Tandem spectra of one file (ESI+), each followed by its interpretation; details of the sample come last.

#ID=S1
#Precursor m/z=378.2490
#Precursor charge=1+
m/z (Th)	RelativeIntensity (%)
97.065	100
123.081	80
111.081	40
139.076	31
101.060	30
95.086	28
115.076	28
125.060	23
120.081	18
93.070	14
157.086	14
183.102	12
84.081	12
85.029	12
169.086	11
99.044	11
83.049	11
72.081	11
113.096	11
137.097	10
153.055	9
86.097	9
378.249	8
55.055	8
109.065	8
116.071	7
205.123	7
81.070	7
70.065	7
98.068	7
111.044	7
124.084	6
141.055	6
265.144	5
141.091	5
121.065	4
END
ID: C18H36NO7+; most likely C18H32O7 as [M+NH4]+. No structure assigned. Confidence 0.87. Elutes at 134 s.
Structure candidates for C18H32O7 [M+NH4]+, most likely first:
- CC1(C)OCC(C2OC(C)(C)OC2CC2OOC(C)(C)C(C)(C)O2)O1 0.05
- CC1(C)OCC(C2OC(C)(C)OC2C2OC(C)(C)OC2CCCO)O1 0.05
- something else 0.90
Assigned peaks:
- 378.249: C18H36NO7+ (precursor)
- 265.144: C15H21O4+
- 205.123: C13H17O2+
- 183.102: C10H15O3+
- 169.086: C9H13O3+
- 157.086: C8H13O3+
- 153.055: C8H9O3+
- 141.091: C8H13O2+
- 141.055: C7H9O3+
- 139.076: C8H11O2+
- 125.060: C7H9O2+
- 121.065: C8H9O+
- 115.076: C6H11O2+
- 113.096: C7H13O+
- 111.081: C7H11O+
- 111.044: C6H7O2+
- 109.065: C7H9O+
- 101.060: C5H9O2+
- 99.044: C5H7O2+
- 97.065: C6H9O+
- 95.086: C7H11+
- 93.070: C7H9+
- 85.029: C4H5O2+
- 83.049: C5H7O+
- 81.070: C6H9+
- 55.055: C4H7+

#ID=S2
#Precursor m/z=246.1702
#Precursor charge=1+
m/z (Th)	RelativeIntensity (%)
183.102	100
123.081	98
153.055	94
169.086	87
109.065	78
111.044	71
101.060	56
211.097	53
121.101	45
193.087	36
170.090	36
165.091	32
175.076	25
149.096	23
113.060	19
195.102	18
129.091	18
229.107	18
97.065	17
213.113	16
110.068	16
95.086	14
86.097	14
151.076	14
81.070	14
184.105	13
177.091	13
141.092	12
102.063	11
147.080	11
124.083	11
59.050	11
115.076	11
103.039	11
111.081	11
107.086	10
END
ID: C12H24NO4+; most likely C12H20O4 as [M+NH4]+. No structure assigned. Confidence 0.77. Elutes at 129 s.
Assigned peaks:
- 183.102: C10H15O3+
- 169.086: C9H13O3+
- 165.091: C10H13O2+
- 151.076: C9H11O2+
- 149.096: C10H13O+
- 147.080: C10H11O+
- 141.092: C8H13O2+
- 129.091: C7H13O2+
- 115.076: C6H11O2+
- 113.060: C6H9O2+
- 111.081: C7H11O+
- 111.044: C6H7O2+
- 109.065: C7H9O+
- 107.086: C8H11+
- 103.039: C4H7O3+
- 101.060: C5H9O2+
- 97.065: C6H9O+
- 95.086: C7H11+
- 81.070: C6H9+
- 59.050: C3H7O+

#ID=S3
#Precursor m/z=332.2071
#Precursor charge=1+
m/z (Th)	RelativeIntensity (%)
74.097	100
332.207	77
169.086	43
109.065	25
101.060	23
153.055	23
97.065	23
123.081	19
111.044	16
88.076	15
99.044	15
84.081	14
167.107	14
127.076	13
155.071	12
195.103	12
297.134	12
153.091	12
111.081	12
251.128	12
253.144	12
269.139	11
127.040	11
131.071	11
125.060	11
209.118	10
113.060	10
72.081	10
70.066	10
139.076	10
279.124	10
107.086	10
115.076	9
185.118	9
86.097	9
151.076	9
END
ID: Tentative composition C16H30NO6+. This scan alone may not settle the call. Confidence 0.79. Elutes at 139 s.
Assigned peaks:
- 332.207: C16H30NO6+ (precursor)
- 269.139: C14H21O5+
- 253.144: C14H21O4+
- 251.128: C14H19O4+
- 185.118: C10H17O3+
- 169.086: C9H13O3+
- 167.107: C10H15O2+
- 155.071: C8H11O3+
- 153.091: C9H13O2+
- 153.055: C8H9O3+
- 151.076: C9H11O2+
- 139.076: C8H11O2+
- 131.071: C6H11O3+
- 127.076: C7H11O2+
- 127.040: C6H7O3+
- 125.060: C7H9O2+
- 115.076: C6H11O2+
- 113.060: C6H9O2+
- 111.081: C7H11O+
- 111.044: C6H7O2+
- 109.065: C7H9O+
- 107.086: C8H11+
- 101.060: C5H9O2+
- 99.044: C5H7O2+
- 97.065: C6H9O+
- 88.076: C4H10NO+
- 86.097: C5H12N+
- 84.081: C5H10N+
- 74.097: C4H12N+
- 72.081: C4H10N+
- 70.066: C4H8N+

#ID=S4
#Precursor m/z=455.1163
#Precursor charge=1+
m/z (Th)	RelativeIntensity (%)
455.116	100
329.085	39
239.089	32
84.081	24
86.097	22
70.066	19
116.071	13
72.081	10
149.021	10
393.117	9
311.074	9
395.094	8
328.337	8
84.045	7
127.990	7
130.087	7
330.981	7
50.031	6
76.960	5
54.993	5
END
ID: Neutral losses: C2H4O2 to 395.094. By mass alone: 130.087 C6H12NO2+, 116.071 C5H10NO2+, 86.097 C5H12N+, 84.081 C5H10N+, 84.045 C4H6NO+, 72.081 C4H10N+, 70.066 C4H8N+. No formula scored well. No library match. Elutes at 137 s.

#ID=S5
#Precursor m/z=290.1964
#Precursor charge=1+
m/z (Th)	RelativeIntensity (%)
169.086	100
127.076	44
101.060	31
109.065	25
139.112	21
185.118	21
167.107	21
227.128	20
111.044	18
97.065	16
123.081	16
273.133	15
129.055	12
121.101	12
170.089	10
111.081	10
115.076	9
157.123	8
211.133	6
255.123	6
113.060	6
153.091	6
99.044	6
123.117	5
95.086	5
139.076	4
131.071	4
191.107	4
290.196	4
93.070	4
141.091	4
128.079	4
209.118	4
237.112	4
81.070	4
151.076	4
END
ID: Tentative composition C14H28NO5+. Confidence 0.55. Elutes at 139 s.
Assigned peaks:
- 290.196: C14H28NO5+ (precursor)
- 227.128: C12H19O4+
- 211.133: C12H19O3+
- 191.107: C12H15O2+
- 185.118: C10H17O3+
- 157.123: C9H17O2+
- 153.091: C9H13O2+
- 139.112: C9H15O+
- 139.076: C8H11O2+
- 131.071: C6H11O3+
- 129.055: C6H9O3+
- 127.076: C7H11O2+
- 123.117: C9H15+
- 115.076: C6H11O2+
- 113.060: C6H9O2+
- 111.081: C7H11O+
- 111.044: C6H7O2+
- 109.065: C7H9O+
- 101.060: C5H9O2+
- 99.044: C5H7O2+
- 97.065: C6H9O+
- 95.086: C7H11+
- 93.070: C7H9+

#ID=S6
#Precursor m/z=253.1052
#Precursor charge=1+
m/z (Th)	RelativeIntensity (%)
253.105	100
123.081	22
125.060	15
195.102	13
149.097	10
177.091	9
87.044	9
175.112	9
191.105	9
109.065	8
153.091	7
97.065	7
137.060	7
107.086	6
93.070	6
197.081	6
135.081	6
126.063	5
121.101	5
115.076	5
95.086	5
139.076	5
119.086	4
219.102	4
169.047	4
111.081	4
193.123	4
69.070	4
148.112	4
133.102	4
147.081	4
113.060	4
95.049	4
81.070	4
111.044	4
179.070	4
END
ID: C11H18NaO5+; most likely C11H18O5 as [M+Na]+. No structure assigned. This ion alone may not settle the call. Confidence 0.71. Elutes at 138 s.
Assigned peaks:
- 253.105: C11H18NaO5+ (precursor)
- 197.081: C10H13O4+
- 195.102: C11H15O3+
- 191.105: C10H16NaO2+
- 179.070: C10H11O3+
- 177.091: C11H13O2+
- 169.047: C6H10NaO4+
- 153.091: C9H13O2+
- 149.097: C10H13O+
- 147.081: C10H11O+
- 139.076: C8H11O2+
- 137.060: C8H9O2+
- 135.081: C9H11O+
- 133.102: C10H13+
- 125.060: C7H9O2+
- 119.086: C9H11+
- 115.076: C6H11O2+
- 113.060: C6H9O2+
- 111.081: C7H11O+
- 111.044: C6H7O2+
- 109.065: C7H9O+
- 107.086: C8H11+
- 97.065: C6H9O+
- 95.086: C7H11+
- 95.049: C6H7O+
- 93.070: C7H9+
- 87.044: C4H7O2+
- 81.070: C6H9+
- 69.070: C5H9+

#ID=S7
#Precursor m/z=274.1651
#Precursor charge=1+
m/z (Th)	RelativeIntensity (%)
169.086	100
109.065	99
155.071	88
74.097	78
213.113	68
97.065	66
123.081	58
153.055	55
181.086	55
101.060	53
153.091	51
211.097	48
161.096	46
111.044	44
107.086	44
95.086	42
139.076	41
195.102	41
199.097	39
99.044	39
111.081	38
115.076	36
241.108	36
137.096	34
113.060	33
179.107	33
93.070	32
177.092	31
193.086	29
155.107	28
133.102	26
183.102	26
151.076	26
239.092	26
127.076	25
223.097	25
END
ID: Tentative composition C13H24NO5+. Confidence 0.88. Elutes at 130 s.
Assigned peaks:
- 213.113: C11H17O4+
- 211.097: C11H15O4+
- 199.097: C10H15O4+
- 195.102: C11H15O3+
- 193.086: C11H13O3+
- 183.102: C10H15O3+
- 181.086: C10H13O3+
- 179.107: C11H15O2+
- 177.092: C11H13O2+
- 169.086: C9H13O3+
- 161.096: C11H13O+
- 155.107: C9H15O2+
- 155.071: C8H11O3+
- 153.091: C9H13O2+
- 139.076: C8H11O2+
- 133.102: C10H13+
- 127.076: C7H11O2+
- 115.076: C6H11O2+
- 113.060: C6H9O2+
- 111.081: C7H11O+
- 111.044: C6H7O2+
- 109.065: C7H9O+
- 107.086: C8H11+
- 101.060: C5H9O2+
- 99.044: C5H7O2+
- 97.065: C6H9O+
- 95.086: C7H11+
- 93.070: C7H9+

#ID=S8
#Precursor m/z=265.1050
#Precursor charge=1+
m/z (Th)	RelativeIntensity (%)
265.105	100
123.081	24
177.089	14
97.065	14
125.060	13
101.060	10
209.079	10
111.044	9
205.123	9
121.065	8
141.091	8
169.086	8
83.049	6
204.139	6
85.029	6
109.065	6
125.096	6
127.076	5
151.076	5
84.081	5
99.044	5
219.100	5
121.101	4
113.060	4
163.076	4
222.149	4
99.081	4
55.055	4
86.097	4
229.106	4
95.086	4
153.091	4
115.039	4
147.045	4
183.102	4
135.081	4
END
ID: Neutral losses: CH2O2 to 219.100. By mass alone: 141.091 C8H13O2+, 135.081 C9H11O+, 127.076 C7H11O2+, 125.096 C8H13O+, 125.060 C7H9O2+, 121.065 C8H9O+, 115.039 C5H7O3+, 111.044 C6H7O2+, 109.065 C7H9O+, 101.060 C5H9O2+, 99.081 C6H11O+, 97.065 C6H9O+, 95.086 C7H11+, 86.097 C5H12N+, 85.029 C4H5O2+, 84.081 C5H10N+, 83.049 C5H7O+, 55.055 C4H7+. No formula scored well. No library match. Elutes at 136 s.

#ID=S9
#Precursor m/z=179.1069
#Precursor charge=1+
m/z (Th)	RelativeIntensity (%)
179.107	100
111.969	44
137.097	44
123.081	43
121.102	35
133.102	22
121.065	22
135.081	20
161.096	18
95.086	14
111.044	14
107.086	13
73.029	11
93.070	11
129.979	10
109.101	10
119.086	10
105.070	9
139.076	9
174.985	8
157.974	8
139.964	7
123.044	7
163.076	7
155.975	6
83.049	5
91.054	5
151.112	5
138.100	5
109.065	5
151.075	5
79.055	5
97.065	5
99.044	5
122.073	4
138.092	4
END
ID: Ion formula C11H15O2+; adduct and structure open. Confidence 1.00. Elutes at 130 s.
Structure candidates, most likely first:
- CC1=CC(=O)CC(C)(C)C1=CC=O as [M+H]+ 0.06
- Loliolide, CC1(C)CC(O)CC2(C)OC(=O)C=C12 as [M+H-H2O]+ 0.04
- something else 0.90
Assigned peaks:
- 179.107: C11H15O2+ (precursor)
- 163.076: C10H11O2+
- 161.096: C11H13O+
- 151.112: C10H15O+
- 151.075: C9H11O2+
- 139.076: C8H11O2+
- 135.081: C9H11O+
- 133.102: C10H13+
- 123.044: C7H7O2+
- 121.065: C8H9O+
- 119.086: C9H11+
- 111.044: C6H7O2+
- 109.101: C8H13+
- 109.065: C7H9O+
- 107.086: C8H11+
- 105.070: C8H9+
- 99.044: C5H7O2+
- 97.065: C6H9O+
- 95.086: C7H11+
- 93.070: C7H9+
- 91.054: C7H7+
- 83.049: C5H7O+
- 79.055: C6H7+
- 73.029: C3H5O2+

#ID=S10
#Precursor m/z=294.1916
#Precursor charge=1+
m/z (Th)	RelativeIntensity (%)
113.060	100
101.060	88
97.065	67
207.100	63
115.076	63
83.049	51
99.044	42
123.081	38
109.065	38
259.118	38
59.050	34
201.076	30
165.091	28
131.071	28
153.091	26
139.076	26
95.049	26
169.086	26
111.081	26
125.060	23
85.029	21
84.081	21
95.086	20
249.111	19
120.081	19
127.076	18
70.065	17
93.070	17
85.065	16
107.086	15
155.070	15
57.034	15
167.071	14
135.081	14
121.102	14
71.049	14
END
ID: Ion formula C13H28NO6+; adduct and structure open. This scan alone may not settle the call. Confidence 0.90. Elutes at 130 s.
Assigned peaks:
- 165.091: C10H13O2+
- 155.070: C8H11O3+
- 153.091: C9H13O2+
- 139.076: C8H11O2+
- 135.081: C9H11O+
- 131.071: C6H11O3+
- 127.076: C7H11O2+
- 125.060: C7H9O2+
- 115.076: C6H11O2+
- 113.060: C6H9O2+
- 111.081: C7H11O+
- 109.065: C7H9O+
- 107.086: C8H11+
- 101.060: C5H9O2+
- 99.044: C5H7O2+
- 97.065: C6H9O+
- 95.086: C7H11+
- 95.049: C6H7O+
- 93.070: C7H9+
- 85.065: C5H9O+
- 85.029: C4H5O2+
- 83.049: C5H7O+
- 71.049: C4H7O+
- 59.050: C3H7O+
- 57.034: C3H5O+

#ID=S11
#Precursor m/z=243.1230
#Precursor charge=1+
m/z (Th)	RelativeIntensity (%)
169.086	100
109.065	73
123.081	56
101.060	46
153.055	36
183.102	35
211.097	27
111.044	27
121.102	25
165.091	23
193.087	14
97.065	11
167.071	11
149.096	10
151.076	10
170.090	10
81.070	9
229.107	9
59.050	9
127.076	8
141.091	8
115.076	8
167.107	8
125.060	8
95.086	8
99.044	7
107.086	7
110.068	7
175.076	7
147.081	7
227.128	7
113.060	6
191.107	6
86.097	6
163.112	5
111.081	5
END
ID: C12H19O5+; most likely C12H18O5 as [M+H]+. No structure assigned. Confidence 0.84. Elutes at 133 s.
Assigned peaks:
- 229.107: C11H17O5+
- 211.097: C11H15O4+
- 193.087: C11H13O3+
- 183.102: C10H15O3+
- 175.076: C11H11O2+
- 169.086: C9H13O3+
- 167.107: C10H15O2+
- 167.071: C9H11O3+
- 165.091: C10H13O2+
- 163.112: C11H15O+
- 153.055: C8H9O3+
- 151.076: C9H11O2+
- 149.096: C10H13O+
- 147.081: C10H11O+
- 141.091: C8H13O2+
- 127.076: C7H11O2+
- 125.060: C7H9O2+
- 115.076: C6H11O2+
- 113.060: C6H9O2+
- 111.081: C7H11O+
- 111.044: C6H7O2+
- 109.065: C7H9O+
- 107.086: C8H11+
- 101.060: C5H9O2+
- 99.044: C5H7O2+
- 97.065: C6H9O+
- 95.086: C7H11+
- 81.070: C6H9+
- 59.050: C3H7O+

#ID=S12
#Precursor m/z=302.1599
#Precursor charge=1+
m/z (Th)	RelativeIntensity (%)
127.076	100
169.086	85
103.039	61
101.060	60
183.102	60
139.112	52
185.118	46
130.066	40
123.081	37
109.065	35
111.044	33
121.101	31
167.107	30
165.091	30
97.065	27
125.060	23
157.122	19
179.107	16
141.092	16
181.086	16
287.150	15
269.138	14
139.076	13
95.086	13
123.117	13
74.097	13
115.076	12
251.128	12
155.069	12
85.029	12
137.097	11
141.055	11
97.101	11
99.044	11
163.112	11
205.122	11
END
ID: Tentative composition C14H24NO6+. Confidence 0.79. Elutes at 137 s.
Assigned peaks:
- 205.122: C13H17O2+
- 185.118: C10H17O3+
- 183.102: C10H15O3+
- 181.086: C10H13O3+
- 179.107: C11H15O2+
- 169.086: C9H13O3+
- 167.107: C10H15O2+
- 165.091: C10H13O2+
- 163.112: C11H15O+
- 157.122: C9H17O2+
- 141.092: C8H13O2+
- 141.055: C7H9O3+
- 139.112: C9H15O+
- 139.076: C8H11O2+
- 127.076: C7H11O2+
- 125.060: C7H9O2+
- 123.117: C9H15+
- 115.076: C6H11O2+
- 111.044: C6H7O2+
- 109.065: C7H9O+
- 103.039: C4H7O3+
- 101.060: C5H9O2+
- 99.044: C5H7O2+
- 97.101: C7H13+
- 97.065: C6H9O+
- 95.086: C7H11+
- 85.029: C4H5O2+

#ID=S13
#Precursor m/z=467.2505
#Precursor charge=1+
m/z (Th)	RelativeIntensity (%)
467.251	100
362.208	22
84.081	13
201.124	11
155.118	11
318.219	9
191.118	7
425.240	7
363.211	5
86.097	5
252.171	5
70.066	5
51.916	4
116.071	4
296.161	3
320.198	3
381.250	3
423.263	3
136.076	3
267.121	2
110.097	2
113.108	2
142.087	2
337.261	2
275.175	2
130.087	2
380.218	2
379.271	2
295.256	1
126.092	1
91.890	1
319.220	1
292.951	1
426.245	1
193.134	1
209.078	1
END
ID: C22H35N4O7+; most likely C22H34N4O7 as [M+H]+. No structure assigned. Confidence 0.75. Elutes at 131 s.
Assigned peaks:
- 467.251: C22H35N4O7+ (precursor)
- 425.240: C20H33N4O6+
- 423.263: C21H35N4O5+
- 381.250: C19H33N4O4+
- 380.218: C19H30N3O5+
- 379.271: C20H35N4O3+
- 362.208: C19H28N3O4+
- 337.261: C18H33N4O2+
- 320.198: C17H26N3O3+
- 318.219: C18H28N3O2+
- 296.161: C14H22N3O4+
- 275.175: C16H23N2O2+
- 267.121: C12H17N3O4+•
- 252.171: C13H22N3O2+
- 209.078: C6H13N2O6+
- 201.124: C9H17N2O3+
- 193.134: C11H17N2O+
- 191.118: C11H15N2O+
- 155.118: C8H15N2O+
- 142.087: C7H12NO2+
- 136.076: C8H10NO+
- 130.087: C6H12NO2+
- 126.092: C7H12NO+
- 116.071: C5H10NO2+
- 113.108: C6H13N2+
- 110.097: C7H12N+
- 86.097: C5H12N+
- 84.081: C5H10N+
- 70.066: C4H8N+

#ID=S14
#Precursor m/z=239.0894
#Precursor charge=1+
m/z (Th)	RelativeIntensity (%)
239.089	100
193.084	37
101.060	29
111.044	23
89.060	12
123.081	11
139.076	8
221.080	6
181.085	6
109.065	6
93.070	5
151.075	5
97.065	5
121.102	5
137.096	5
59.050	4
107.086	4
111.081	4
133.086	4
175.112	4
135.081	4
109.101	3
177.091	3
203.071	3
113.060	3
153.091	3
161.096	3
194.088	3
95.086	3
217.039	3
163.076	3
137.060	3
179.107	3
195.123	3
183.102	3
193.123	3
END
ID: Tentative composition C10H16NaO5+. This scan alone may not settle the call. Confidence 0.73. Elutes at 133 s.
Assigned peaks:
- 239.089: C10H16NaO5+ (precursor)
- 221.080: C10H14NaO4+
- 193.084: C9H14NaO3+
- 181.085: C10H13O3+
- 163.076: C10H11O2+
- 153.091: C9H13O2+
- 139.076: C8H11O2+
- 137.060: C8H9O2+
- 135.081: C9H11O+
- 133.086: C6H13O3+
- 113.060: C6H9O2+
- 111.081: C7H11O+
- 111.044: C6H7O2+
- 109.101: C8H13+
- 109.065: C7H9O+
- 107.086: C8H11+
- 101.060: C5H9O2+
- 97.065: C6H9O+
- 95.086: C7H11+
- 93.070: C7H9+
- 89.060: C4H9O2+
- 59.050: C3H7O+

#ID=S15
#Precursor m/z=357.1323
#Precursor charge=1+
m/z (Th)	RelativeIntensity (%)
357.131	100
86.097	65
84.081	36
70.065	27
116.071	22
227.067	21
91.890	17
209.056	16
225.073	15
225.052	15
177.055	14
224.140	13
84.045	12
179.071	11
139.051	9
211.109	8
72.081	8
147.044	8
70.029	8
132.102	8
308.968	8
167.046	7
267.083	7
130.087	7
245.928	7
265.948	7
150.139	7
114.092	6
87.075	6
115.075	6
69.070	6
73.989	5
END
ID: By mass alone: 139.051 C6H7N2O2+, 132.102 C6H14NO2+, 130.087 C6H12NO2+, 116.071 C5H10NO2+, 115.075 C6H11O2+, 114.092 C6H12NO+, 86.097 C5H12N+, 84.081 C5H10N+, 84.045 C4H6NO+, 72.081 C4H10N+, 70.065 C4H8N+, 70.029 C3H4NO+, 69.070 C5H9+. No formula scored well. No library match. Elutes at 131 s.

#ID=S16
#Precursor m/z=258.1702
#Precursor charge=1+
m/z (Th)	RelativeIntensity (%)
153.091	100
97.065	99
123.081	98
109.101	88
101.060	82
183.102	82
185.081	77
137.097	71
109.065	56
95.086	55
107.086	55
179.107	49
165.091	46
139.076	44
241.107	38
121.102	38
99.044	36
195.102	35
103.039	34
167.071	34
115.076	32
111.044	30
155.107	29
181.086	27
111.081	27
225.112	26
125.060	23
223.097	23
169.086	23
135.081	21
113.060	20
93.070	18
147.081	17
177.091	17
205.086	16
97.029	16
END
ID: C13H24NO4+; most likely C13H20O4 as [M+NH4]+. No structure assigned. Confidence 0.82. Elutes at 137 s.
Assigned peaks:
- 195.102: C11H15O3+
- 185.081: C9H13O4+
- 183.102: C10H15O3+
- 181.086: C10H13O3+
- 179.107: C11H15O2+
- 177.091: C11H13O2+
- 169.086: C9H13O3+
- 165.091: C10H13O2+
- 155.107: C9H15O2+
- 153.091: C9H13O2+
- 147.081: C10H11O+
- 139.076: C8H11O2+
- 135.081: C9H11O+
- 125.060: C7H9O2+
- 115.076: C6H11O2+
- 113.060: C6H9O2+
- 111.081: C7H11O+
- 111.044: C6H7O2+
- 109.101: C8H13+
- 109.065: C7H9O+
- 107.086: C8H11+
- 103.039: C4H7O3+
- 101.060: C5H9O2+
- 99.044: C5H7O2+
- 97.065: C6H9O+
- 97.029: C5H5O2+
- 95.086: C7H11+
- 93.070: C7H9+

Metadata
Species: Mus musculus
MS platform: Q Exactive
Treatment: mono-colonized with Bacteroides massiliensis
Material: feces
Title: Mono-Colonized GF Reporter Mice
MassIVE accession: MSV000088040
